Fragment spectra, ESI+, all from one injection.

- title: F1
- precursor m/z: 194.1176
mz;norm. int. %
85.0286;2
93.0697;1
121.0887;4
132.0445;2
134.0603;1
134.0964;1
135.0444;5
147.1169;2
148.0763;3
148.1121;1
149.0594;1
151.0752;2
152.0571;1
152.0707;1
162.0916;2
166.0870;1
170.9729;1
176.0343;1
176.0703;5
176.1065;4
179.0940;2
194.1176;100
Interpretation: C11H16NO2+; most likely C11H15NO2 as [M+H]+. No structure assigned. Confidence 0.82. RT 1.3 min.
Peak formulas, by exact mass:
  85.0286 C4H5O2+
  93.0697 C7H9+
  121.0887 C8H11N+•
  132.0445 C8H6NO+ (C3H10O lost)
  134.0603 C8H8NO+ (C3H8O lost)
  134.0964 C9H12N+ (C2H4O2 lost)
  135.0444 C8H7O2+ (C3H9N lost)
  148.0763 C9H10NO+ (C2H6O lost)
  148.1121 C10H14N+ (CH2O2 lost)
  149.0594 C9H9O2+ (C2H7N lost)
  151.0752 C9H11O2+ (C2H5N lost)
  152.0707 C8H10NO2+ (C3H6 lost)
  162.0916 C10H12NO+ (CH4O lost)
  166.0870 C9H12NO2+ (C2H4 lost)
  176.1065 C11H14NO+ (H2O lost)
  179.0940 C10H13NO2+•
  194.1176 C11H16NO2+ (precursor)

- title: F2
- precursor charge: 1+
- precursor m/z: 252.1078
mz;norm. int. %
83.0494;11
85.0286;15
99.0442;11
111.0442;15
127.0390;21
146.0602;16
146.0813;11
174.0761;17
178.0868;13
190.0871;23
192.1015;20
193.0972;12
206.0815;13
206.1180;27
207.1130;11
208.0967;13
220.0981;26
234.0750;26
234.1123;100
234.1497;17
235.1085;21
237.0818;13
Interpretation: Tentative composition C9H18NO7+. This spectrum alone may not be enough to confirm it. RT 1.4 min.

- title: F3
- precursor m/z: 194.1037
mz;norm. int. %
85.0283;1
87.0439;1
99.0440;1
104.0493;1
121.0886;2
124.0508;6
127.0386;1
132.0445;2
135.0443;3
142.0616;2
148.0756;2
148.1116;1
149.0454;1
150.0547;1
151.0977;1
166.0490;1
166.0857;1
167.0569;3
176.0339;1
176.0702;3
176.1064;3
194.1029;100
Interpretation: Neutral losses: HNCO to 151.0977, C2H7N to 149.0454. By mass alone: 151.0977 C7H11N4+, 150.0547 C8H8NO2+, 148.0756 C9H10NO+, 124.0508 C5H6N3O+, 87.0439 C4H7O2+. No formula scored well. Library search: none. RT 1.1 min.

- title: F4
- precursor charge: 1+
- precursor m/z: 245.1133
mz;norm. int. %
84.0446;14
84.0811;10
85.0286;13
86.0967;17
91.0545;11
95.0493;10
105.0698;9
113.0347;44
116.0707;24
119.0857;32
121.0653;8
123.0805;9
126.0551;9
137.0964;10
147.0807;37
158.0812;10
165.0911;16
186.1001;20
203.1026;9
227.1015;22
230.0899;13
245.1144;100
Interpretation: [M+H]+ of C10H16N2O5; best candidate, uncertain: Palythine, COC1=C(N)CC(O)(CO)CC1=NCC(=O)O. This scan alone may not settle the call. Confidence 0.66. RT 0.9 min.
Peak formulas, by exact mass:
  84.0446 C4H6NO+
  84.0811 C5H10N+
  85.0286 C4H5O2+
  86.0967 C5H12N+
  91.0545 C7H7+
  95.0493 C6H7O+
  105.0698 C8H9+
  113.0347 C4H5N2O2+
  116.0707 C5H10NO2+
  119.0857 C9H11+
  121.0653 C8H9O+
  123.0805 C8H11O+
  126.0551 C6H8NO2+
  137.0964 C9H13O+
  158.0812 C7H12NO3+ (C3H5NO2 lost)
  203.1026 C8H15N2O4+ (C2H2O lost)
  230.0899 C9H14N2O5+•
  245.1144 C10H17N2O5+ (precursor)
Candidates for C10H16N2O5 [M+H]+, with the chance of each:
  Palythine, COC1=C(N)CC(O)(CO)CC1=NCC(=O)O 66%
  5,6-dihydrothymidine, CC1CN(C2CC(O)C(CO)O2)C(=O)N=C1O 4%
  none of these 30%

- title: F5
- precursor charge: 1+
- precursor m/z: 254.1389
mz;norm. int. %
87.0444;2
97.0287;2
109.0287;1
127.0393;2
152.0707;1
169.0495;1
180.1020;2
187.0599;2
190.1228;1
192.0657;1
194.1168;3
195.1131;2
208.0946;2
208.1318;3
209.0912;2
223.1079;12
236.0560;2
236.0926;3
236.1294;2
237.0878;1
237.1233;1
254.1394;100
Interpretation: Composition C13H20NO4+; not identified further. Another ion of the same compound would help confirm this. RT 1.0 min.

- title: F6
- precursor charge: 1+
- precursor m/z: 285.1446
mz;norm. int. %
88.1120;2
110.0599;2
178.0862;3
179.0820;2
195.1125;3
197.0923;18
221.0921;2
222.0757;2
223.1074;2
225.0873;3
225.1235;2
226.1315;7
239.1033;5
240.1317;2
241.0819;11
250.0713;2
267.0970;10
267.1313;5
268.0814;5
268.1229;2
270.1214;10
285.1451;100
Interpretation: [M+H]+ of C13H20N2O5; a weak lead is Palythene, CC=CNC1=C(OC)C(=NCC(=O)O)CC(O)(CO)C1 or something close to it. Likely class: Carboxylic acids and derivatives. Confidence 0.52. RT 1.1 min.
Peak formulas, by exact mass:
  88.1120 C5H14N+
  110.0599 C6H8NO+
  178.0862 C10H12NO2+
  179.0820 C9H11N2O2+
  195.1125 C10H15N2O2+ (C3H6O3 lost)
  197.0923 C9H13N2O3+ (C4H8O2 lost)
  221.0921 C11H13N2O3+ (C2H8O2 lost)
  222.0757 C11H12NO4+ (C2H9NO lost)
  223.1074 C11H15N2O3+ (C2H6O2 lost)
  225.0873 C10H13N2O4+ (C3H8O lost)
  225.1235 C11H17N2O3+ (C2H4O2 lost)
  226.1315 C11H18N2O3+•
  239.1033 C11H15N2O4+ (C2H6O lost)
  241.0819 C10H13N2O5+ (C3H8 lost)
  270.1214 C12H18N2O5+•
  285.1451 C13H21N2O5+ (precursor)
Candidates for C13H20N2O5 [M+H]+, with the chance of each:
  Palythene, CC=CNC1=C(OC)C(=NCC(=O)O)CC(O)(CO)C1 28%
  none of these 72%

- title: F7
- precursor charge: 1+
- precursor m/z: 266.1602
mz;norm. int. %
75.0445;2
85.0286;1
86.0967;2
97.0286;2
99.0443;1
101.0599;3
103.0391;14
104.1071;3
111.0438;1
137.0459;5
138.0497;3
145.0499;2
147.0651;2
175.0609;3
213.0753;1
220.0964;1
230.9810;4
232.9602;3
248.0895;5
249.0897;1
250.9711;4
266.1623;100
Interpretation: Neutral losses: C6H10O5 to 104.1071, C6H12O6 to 86.0967. By mass alone: 147.0651 C6H11O4+, 137.0459 C5H5N4O+, 104.1071 C5H14NO+, 103.0391 C4H7O3+, 101.0599 C5H9O2+, 86.0967 C5H12N+, 75.0445 C3H7O2+. No formula scored well. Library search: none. RT 0.9 min.

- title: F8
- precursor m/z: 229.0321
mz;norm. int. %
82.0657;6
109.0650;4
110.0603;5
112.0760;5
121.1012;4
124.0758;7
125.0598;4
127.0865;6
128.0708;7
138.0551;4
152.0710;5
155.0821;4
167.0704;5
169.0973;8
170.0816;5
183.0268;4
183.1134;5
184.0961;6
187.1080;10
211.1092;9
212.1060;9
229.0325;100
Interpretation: Neutral losses: CH2O2 to 183.0268. No formula scored well. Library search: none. RT 1.0 min.

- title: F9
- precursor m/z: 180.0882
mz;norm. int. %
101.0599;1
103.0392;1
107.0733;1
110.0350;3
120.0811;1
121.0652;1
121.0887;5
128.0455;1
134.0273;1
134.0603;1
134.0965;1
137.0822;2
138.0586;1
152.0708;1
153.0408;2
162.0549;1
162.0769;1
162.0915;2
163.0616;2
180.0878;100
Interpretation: C7H10N5O+; most likely C7H9N5O as [M+H]+. No structure assigned. RT 0.9 min.

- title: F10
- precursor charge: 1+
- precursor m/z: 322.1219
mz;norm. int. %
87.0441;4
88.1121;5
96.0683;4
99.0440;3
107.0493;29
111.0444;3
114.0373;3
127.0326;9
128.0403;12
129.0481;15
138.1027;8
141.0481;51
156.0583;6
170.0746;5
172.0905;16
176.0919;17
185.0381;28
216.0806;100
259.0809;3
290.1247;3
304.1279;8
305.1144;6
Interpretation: Tentative formulas, best first: C15H20N3O3S+, score 0.58. Top candidate: [M+H]+ of C15H19N3O3S. If C15H20N3O3S+: peaks explained: 216.0806 C8H14N3O2S+, 185.0381 C7H9N2O2S+, 172.0905 C7H14N3S+, 170.0746 C7H12N3S+, 156.0583 C6H10N3S+, 141.0481 C6H9N2S+, 138.1027 C7H12N3+, 129.0481 C5H9N2S+, 127.0326 C5H7N2S+, 107.0493 C7H7O+, 88.1121 C5H14N+. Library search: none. RT 1.0 min.

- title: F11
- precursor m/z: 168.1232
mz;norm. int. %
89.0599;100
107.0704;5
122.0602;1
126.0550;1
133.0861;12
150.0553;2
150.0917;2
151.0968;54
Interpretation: [M+NH4]+ of C6H14O4, probably Triethylene glycol, OCCOCCOCCO. Likely class: Organooxygen compounds. Confidence 0.81. RT 1.0 min.
Peak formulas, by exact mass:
  89.0599 C4H9O2+ (piece *CCOCCO)
  107.0704 C4H11O3+ (piece *OCCOCCO)
  133.0861 C6H13O3+ (H2O + NH3 lost)
  151.0968 C6H15O4+ (NH3 lost)
Candidates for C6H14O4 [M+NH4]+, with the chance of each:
  Triethylene glycol, OCCOCCOCCO 81%
  none of these 19%

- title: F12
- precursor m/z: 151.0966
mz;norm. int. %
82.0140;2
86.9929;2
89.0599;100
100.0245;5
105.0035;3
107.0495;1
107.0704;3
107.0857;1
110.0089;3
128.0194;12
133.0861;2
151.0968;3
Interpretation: [M+H]+ of C6H14O4, probably Triethylene glycol, OCCOCCOCCO. Likely class: Organooxygen compounds. Confidence 0.80. RT 1.0 min.
Peak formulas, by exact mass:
  89.0599 C4H9O2+ (piece *CCOCCO)
  151.0968 C6H15O4+ (precursor)
Candidates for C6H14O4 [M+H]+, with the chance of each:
  Triethylene glycol, OCCOCCOCCO 80%
  none of these 20%

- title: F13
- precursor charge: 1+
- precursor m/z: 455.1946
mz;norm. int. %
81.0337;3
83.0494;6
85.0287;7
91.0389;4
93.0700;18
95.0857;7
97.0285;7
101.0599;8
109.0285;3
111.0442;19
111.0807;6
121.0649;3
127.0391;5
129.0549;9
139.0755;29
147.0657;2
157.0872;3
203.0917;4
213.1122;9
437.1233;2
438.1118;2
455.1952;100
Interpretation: By mass alone: 147.0657 C6H11O4+, 139.0755 C8H11O2+, 129.0549 C6H9O3+, 127.0391 C6H7O3+, 121.0649 C8H9O+, 111.0807 C7H11O+, 111.0442 C6H7O2+, 109.0285 C6H5O2+, 101.0599 C5H9O2+, 97.0285 C5H5O2+, 95.0857 C7H11+, 93.0700 C7H9+, 91.0389 C3H7O3+, 85.0287 C4H5O2+, 83.0494 C5H7O+, 81.0337 C5H5O+. Tentative formulas, best first: C19H35O10S+, score 0.14. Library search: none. RT 1.0 min.

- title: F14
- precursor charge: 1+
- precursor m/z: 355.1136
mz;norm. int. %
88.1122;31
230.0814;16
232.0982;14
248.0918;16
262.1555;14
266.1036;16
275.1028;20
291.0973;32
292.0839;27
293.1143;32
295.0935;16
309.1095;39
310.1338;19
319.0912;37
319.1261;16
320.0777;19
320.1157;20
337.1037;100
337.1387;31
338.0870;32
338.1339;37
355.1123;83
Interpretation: C15H19N2O8+; most likely C15H18N2O8 as [M+H]+. No structure assigned. Confidence 0.84. RT 1.2 min.
Peak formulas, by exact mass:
  88.1122 C5H14N+
  230.0814 C13H12NO3+
  248.0918 C13H14NO4+
  266.1036 C13H16NO5+ (C2H3NO3 lost)
  275.1028 C14H15N2O4+ (CH4O4 lost)
  291.0973 C14H15N2O5+ (CH2O2 + H2O lost)
  293.1143 C14H17N2O5+ (CH2O3 lost)
  295.0935 C13H15N2O6+ (C2H4O2 lost)
  320.0777 C15H14NO7+ (H2O + NH3 lost)
  337.1037 C15H17N2O7+ (H2O lost)
  338.0870 C15H16NO8+ (NH3 lost)
  355.1123 C15H19N2O8+ (precursor)

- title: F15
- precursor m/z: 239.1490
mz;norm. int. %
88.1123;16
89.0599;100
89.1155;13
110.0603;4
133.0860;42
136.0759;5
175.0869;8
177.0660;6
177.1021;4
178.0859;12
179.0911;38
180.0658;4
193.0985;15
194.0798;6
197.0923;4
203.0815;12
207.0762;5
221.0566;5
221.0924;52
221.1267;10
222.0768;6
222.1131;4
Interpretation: By mass alone: 136.0759 C8H10NO+, 133.0860 C6H13O3+, 89.0599 C4H9O2+, 88.1123 C5H14N+. No formula scored well. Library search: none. RT 1.0 min.

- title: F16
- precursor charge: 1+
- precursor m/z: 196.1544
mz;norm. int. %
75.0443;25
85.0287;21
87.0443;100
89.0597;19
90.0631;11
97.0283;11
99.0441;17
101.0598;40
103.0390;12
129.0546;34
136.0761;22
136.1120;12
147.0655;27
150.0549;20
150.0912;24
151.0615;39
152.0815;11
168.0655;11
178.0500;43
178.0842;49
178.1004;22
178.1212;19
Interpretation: Tentative composition C8H22NO4+. RT 1.0 min.

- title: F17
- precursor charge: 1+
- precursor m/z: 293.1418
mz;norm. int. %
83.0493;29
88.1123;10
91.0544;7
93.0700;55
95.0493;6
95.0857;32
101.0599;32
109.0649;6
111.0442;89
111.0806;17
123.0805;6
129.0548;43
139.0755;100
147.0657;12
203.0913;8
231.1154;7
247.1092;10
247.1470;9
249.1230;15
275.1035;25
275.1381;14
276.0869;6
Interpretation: By mass alone: 147.0657 C6H11O4+, 129.0548 C6H9O3+, 123.0805 C8H11O+, 111.0806 C7H11O+, 109.0649 C7H9O+, 101.0599 C5H9O2+, 95.0857 C7H11+, 95.0493 C6H7O+, 93.0700 C7H9+, 91.0544 C7H7+, 88.1123 C5H14N+, 83.0493 C5H7O+. No formula scored well. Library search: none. RT 1.0 min.

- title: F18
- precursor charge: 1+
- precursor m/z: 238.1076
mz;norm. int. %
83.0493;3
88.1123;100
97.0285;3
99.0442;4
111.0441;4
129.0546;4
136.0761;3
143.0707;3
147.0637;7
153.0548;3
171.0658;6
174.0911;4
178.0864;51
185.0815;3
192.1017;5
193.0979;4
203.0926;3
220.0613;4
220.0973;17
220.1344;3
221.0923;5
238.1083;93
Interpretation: Composition C12H16NO4+; not identified further. RT 1.1 min.

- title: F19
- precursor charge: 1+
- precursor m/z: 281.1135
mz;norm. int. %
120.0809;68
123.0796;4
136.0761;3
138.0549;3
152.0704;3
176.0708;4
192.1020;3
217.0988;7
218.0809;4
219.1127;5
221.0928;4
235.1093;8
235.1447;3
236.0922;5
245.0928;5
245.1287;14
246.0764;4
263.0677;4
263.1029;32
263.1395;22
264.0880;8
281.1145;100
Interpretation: C13H17N2O5+; most likely C13H16N2O5 as [M+H]+. No structure assigned. Confidence 0.86. RT 1.4 min.
Peak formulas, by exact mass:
  120.0809 C8H10N+
  123.0796 C8H11O+
  136.0761 C8H10NO+
  138.0549 C7H8NO2+
  152.0704 C8H10NO2+
  176.0708 C10H10NO2+
  192.1020 C11H14NO2+ (C2H3NO3 lost)
  218.0809 C12H12NO3+ (CH5NO2 lost)
  219.1127 C12H15N2O2+ (CH2O3 lost)
  221.0928 C11H13N2O3+ (C2H4O2 lost)
  236.0922 C12H14NO4+ (CH3NO lost)
  245.0928 C13H13N2O3+ (2 H2O lost)
  246.0764 C13H12NO4+ (H2O + NH3 lost)
  263.1029 C13H15N2O4+ (H2O lost)
  281.1145 C13H17N2O5+ (precursor)

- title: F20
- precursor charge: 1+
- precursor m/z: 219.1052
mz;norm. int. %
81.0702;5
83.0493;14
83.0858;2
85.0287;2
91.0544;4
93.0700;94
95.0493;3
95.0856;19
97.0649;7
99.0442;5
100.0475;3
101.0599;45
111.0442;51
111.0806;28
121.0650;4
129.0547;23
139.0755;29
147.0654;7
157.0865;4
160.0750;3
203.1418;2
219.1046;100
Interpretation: Tentative composition C10H19O3S+. This spectrum alone may not be enough to confirm it. Confidence 0.73. RT 1.1 min.
Peak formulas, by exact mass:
  81.0702 C6H9+
  83.0493 C5H7O+
  91.0544 C7H7+
  93.0700 C7H9+
  95.0856 C7H11+
  97.0649 C6H9O+
  99.0442 C5H7O2+
  101.0599 C5H9O2+
  111.0442 C6H7O2+
  111.0806 C7H11O+
  121.0650 C8H9O+ (C2H10O2S lost)
  129.0547 C6H9O3+ (C4H10S lost)
  139.0755 C8H11O2+ (C2H8OS lost)
  157.0865 C8H13O3+ (C2H6S lost)
  219.1046 C10H19O3S+ (precursor)

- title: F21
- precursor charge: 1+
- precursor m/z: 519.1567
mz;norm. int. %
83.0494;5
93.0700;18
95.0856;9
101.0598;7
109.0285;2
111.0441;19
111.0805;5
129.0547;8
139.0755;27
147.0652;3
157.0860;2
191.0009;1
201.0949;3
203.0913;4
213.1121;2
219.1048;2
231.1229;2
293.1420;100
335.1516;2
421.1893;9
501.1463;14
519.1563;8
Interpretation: Neutral losses: H2O to 501.1463. Tentative formulas, best first: C26H28N2NaO6S+, score 0.66; C31H23N2O6+, score 0.26. Top candidate: [M+Na]+ of C26H28N2O6S. If C26H28N2NaO6S+: fragment formulas: 501.1463 C26H26N2NaO5S+, 421.1893 C26H26N2NaO2+, 139.0755 C8H11O2+, 129.0547 C6H9O3+, 111.0805 C7H11O+, 111.0441 C6H7O2+, 101.0598 C5H9O2+, 95.0856 C7H11+, 93.0700 C7H9+, 83.0494 C5H7O+. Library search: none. RT 0.9 min.

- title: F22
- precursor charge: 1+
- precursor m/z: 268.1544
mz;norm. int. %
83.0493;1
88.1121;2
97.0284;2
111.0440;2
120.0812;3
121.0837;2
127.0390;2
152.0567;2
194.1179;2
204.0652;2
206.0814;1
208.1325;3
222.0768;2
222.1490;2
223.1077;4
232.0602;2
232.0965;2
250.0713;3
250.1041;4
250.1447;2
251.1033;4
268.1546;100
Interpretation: Tentative composition C14H22NO4+. Confidence 0.85. RT 1.3 min.
Peak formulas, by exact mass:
  83.0493 C5H7O+
  88.1121 C5H14N+
  97.0284 C5H5O2+
  111.0440 C6H7O2+
  120.0812 C8H10N+
  127.0390 C6H7O3+
  194.1179 C11H16NO2+ (C3H6O2 lost)
  206.0814 C11H12NO3+ (C3H10O lost)
  208.1325 C12H18NO2+ (C2H4O2 lost)
  222.1490 C13H20NO2+ (CH2O2 lost)
  250.1447 C14H20NO3+ (H2O lost)
  268.1546 C14H22NO4+ (precursor)

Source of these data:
Source given for the study: Ocean Environmental Samples
Acquired on: Q Exactive
Study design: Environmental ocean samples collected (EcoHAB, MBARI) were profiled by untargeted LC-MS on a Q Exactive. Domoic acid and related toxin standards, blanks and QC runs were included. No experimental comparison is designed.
Run details: method: Q Exactive
Project: 220420 EcoHABMBARI0421 EnvMetabOrbi
Keywords: Ocean
